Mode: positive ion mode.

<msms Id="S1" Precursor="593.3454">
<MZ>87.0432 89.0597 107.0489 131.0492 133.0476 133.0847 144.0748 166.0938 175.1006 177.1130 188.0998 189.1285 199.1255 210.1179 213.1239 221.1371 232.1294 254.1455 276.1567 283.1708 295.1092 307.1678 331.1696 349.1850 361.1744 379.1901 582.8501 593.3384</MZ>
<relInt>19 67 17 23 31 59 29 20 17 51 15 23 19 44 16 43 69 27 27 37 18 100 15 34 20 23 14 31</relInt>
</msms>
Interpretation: Ion formula probably C32H45N6O5+. Another ion of the same compound would help confirm this. Estimated probability 0.53. Observed at 3.4 min.
Peak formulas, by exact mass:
87.0432 C4H7O2+
107.0489 C7H7O+
131.0492 C9H7O+
213.1239 C10H17N2O3+
232.1294 C9H18N3O4+
254.1455 C7H20N5O5+
276.1567 C14H20N4O2+•
283.1708 C8H23N6O5+
295.1092 C20H13N3+•
307.1678 C21H23O2+
331.1696 C23H23O2+
349.1850 C17H25N4O4+
361.1744 C19H25N2O5+
379.1901 C24H27O4+
593.3384 C32H45N6O5+ precursor

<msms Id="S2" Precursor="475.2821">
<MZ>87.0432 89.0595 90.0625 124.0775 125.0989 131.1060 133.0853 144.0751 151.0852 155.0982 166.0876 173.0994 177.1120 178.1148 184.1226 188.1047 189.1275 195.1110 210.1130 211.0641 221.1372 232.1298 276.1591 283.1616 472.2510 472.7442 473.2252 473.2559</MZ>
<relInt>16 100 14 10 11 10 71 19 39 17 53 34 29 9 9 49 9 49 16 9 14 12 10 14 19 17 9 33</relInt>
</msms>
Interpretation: Small ions: 89.0595 C4H9O2+, 87.0432 C4H7O2+. Observed at 3.5 min.

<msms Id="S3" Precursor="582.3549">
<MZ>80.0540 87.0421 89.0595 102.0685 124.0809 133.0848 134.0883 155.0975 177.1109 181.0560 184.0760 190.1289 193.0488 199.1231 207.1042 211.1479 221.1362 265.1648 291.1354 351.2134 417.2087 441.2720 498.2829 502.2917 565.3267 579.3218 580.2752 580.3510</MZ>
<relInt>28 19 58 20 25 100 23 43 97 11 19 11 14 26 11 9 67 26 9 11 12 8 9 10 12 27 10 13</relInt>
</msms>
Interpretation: Precursor loses NH3 to 565.3267. Small ions: 89.0595 C4H9O2+. Observed at 3.5 min.

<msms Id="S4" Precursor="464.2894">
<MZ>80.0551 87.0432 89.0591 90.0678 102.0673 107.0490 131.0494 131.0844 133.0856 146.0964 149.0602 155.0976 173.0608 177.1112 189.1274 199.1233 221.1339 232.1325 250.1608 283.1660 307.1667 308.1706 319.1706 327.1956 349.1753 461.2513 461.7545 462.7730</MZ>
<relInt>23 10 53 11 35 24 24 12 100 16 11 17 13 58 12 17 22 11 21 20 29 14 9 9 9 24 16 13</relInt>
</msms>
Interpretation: Small ions: 146.0964 C10H12N+, 133.0856 C6H13O3+, 107.0490 C7H7O+, 89.0591 C4H9O2+, 87.0432 C4H7O2+. Observed at 3.5 min.

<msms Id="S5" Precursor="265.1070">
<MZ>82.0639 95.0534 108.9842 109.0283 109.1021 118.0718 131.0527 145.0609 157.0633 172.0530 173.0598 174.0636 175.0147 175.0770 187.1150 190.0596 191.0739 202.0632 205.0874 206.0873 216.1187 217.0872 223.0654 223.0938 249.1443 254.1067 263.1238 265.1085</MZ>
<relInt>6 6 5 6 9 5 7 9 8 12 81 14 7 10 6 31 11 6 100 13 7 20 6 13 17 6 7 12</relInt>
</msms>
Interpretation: Ion formula C14H17O5+; adduct and structure open. A better scan would help confirm this. Observed at 3.5 min.

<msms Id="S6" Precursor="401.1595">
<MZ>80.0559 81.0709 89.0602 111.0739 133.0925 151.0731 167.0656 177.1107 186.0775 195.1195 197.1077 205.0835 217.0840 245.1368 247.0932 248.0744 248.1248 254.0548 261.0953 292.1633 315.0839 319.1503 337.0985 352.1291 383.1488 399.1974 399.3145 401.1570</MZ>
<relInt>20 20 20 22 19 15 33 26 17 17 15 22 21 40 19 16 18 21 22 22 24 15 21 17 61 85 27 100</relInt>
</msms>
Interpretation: Ion formula probably C22H25O7+. Much of the strong signal is not assigned to this ion. Observed at 3.5 min.

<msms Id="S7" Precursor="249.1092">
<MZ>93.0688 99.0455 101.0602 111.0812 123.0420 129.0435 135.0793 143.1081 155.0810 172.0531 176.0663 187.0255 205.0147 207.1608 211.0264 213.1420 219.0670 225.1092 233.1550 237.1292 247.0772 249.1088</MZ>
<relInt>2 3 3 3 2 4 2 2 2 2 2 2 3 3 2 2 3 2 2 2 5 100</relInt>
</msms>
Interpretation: Ion formula probably C12H18NaO4+. A better scan would help confirm this. Observed at 3.5 min.

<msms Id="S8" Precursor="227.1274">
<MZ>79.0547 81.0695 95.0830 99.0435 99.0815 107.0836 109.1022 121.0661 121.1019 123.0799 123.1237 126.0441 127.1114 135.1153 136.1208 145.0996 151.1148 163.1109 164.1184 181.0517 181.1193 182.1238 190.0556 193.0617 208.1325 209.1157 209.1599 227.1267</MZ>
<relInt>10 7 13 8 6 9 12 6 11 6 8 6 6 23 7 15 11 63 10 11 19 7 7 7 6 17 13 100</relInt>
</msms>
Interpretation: Ion formula C12H19O4+; adduct and structure open. Observed at 3.5 min.

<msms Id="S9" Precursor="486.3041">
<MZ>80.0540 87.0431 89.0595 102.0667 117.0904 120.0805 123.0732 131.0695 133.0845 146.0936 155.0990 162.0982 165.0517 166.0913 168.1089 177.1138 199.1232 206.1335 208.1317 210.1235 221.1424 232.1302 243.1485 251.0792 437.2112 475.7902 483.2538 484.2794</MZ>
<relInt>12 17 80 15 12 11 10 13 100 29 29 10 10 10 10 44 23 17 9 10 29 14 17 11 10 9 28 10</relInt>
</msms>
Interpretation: Ion formula probably C25H44NO8+. A better scan would help confirm this. Observed at 3.5 min.

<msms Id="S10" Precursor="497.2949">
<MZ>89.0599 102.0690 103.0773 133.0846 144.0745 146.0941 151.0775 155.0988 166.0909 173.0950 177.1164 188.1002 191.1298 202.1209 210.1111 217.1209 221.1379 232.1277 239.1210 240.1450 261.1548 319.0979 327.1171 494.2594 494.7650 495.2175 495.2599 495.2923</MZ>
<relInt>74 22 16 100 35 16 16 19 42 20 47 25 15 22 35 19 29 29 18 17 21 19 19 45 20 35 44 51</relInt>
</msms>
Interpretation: Ion formula probably C23H45O11+. A better scan would help confirm this. Much of the strong signal is not assigned to this ion. Observed at 3.5 min.

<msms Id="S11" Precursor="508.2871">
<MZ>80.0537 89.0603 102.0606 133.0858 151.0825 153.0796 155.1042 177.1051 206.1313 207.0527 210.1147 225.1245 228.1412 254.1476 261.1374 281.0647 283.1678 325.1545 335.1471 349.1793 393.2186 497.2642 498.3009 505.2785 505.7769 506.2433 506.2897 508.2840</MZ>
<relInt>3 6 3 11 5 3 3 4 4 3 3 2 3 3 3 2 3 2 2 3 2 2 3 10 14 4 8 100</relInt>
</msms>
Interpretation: Small ions: 133.0858 C6H13O3+, 89.0603 C4H9O2+. Observed at 3.5 min.

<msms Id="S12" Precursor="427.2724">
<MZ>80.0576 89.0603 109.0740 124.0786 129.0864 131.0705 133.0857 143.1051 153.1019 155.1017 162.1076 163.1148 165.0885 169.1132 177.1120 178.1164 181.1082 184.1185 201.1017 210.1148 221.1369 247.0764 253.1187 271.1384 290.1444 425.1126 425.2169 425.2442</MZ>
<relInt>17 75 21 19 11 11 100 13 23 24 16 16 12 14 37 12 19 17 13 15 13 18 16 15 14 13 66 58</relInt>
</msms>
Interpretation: Likely formula C20H42O7S ([M+H]+, ion C20H43O7S+). Observed at 3.5 min.

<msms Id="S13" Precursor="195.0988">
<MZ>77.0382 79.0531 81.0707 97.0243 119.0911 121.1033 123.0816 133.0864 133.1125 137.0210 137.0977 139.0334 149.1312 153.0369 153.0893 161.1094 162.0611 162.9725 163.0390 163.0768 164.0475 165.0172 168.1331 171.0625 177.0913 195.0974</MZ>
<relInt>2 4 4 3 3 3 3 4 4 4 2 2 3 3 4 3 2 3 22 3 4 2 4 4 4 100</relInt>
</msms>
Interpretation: Ion formula probably C9H16NaO3+. A better scan would help confirm this. Observed at 3.5 min.

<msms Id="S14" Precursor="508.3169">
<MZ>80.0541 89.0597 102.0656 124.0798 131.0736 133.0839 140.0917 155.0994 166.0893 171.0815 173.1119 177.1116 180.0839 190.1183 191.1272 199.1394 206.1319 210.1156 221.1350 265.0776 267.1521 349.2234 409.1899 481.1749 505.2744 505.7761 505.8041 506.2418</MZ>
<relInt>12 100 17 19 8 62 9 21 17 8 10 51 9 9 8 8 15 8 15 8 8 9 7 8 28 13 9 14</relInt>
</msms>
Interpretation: Small ions: 102.0656 C3H8N3O+, 89.0597 C4H9O2+. Observed at 3.5 min.

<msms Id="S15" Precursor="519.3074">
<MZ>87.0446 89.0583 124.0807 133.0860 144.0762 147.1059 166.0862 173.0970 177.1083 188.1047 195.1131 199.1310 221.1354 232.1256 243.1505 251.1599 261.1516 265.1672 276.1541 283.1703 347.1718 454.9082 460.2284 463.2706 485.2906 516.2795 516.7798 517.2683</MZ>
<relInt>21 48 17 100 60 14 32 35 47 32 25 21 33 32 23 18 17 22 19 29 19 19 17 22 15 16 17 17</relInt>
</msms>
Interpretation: Small ions: 144.0762 C5H10N3O2+, 133.0860 C6H13O3+, 87.0446 C4H7O2+. Observed at 3.5 min.
